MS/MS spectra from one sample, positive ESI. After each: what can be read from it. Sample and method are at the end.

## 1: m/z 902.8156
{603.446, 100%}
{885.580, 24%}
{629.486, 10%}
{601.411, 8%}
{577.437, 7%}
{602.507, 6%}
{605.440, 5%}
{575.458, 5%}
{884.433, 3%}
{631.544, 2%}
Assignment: Best ion formula, uncertain: C57H108NO6+. Some main peaks are unassigned, so the spectrum may be mixed. Retention time: 27.6 min.

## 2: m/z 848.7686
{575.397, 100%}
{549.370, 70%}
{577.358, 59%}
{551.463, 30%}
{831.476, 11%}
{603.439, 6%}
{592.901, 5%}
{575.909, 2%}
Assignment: Best ion formula, uncertain: C53H102NO6+. A better scan would help confirm this. Some main peaks are unassigned, so the spectrum may be mixed. Retention time: 27.7 min.

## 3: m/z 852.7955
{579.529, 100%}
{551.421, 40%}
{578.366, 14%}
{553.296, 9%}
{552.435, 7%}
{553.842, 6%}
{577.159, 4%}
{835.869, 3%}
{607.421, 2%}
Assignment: Best ion formula, uncertain: C53H106NO6+. Some main peaks are unassigned, so the spectrum may be mixed. Retention time: 27.5 min.

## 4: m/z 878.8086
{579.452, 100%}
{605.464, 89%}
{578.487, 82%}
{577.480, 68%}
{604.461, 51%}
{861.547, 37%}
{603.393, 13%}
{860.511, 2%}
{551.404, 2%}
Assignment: Best ion formula, uncertain: C55H106NO6+. What was isolated is the M+2 isotope of that ion. Retention time: 27.8 min.

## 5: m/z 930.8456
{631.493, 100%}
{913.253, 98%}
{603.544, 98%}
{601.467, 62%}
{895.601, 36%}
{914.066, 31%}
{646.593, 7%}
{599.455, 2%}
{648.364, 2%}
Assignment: Best ion formula, uncertain: C59H112NO6+. Some main peaks are unassigned, so the spectrum may be mixed. Retention time: 27.7 min.

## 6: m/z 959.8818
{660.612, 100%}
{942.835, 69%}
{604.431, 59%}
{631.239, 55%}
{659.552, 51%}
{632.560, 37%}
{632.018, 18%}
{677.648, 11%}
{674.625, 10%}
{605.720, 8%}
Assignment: Best ion formula, uncertain: C61H116NO6+. What was isolated is the M+1 isotope of that ion. Retention time: 28.0 min.

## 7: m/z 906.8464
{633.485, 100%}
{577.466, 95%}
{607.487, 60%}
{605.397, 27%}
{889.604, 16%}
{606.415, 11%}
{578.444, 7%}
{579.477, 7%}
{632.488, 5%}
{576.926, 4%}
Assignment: Best ion formula, uncertain: C57H112NO6+. A better scan would help confirm this. Some main peaks are unassigned, so the spectrum may be mixed. Retention time: 28.2 min.

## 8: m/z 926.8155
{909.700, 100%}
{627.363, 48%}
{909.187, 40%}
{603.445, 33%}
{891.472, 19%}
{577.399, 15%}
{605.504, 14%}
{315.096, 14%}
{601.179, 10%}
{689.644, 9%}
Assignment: Best ion formula, uncertain: C59H108NO6+. Some main peaks are unassigned, so the spectrum may be mixed. Retention time: 27.6 min.

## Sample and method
Organism: Mus musculus
Acquired on: LTQ-FT Thermo Scientific
Study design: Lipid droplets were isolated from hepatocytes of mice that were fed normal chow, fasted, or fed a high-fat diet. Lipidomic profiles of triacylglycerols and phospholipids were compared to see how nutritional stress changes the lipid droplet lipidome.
This injection: treatment: fed high-fat diet; genotype: wild type; method: phospholipid positive mode LC-MS, FT-ICR; material: hepatocyte lipid droplets
Data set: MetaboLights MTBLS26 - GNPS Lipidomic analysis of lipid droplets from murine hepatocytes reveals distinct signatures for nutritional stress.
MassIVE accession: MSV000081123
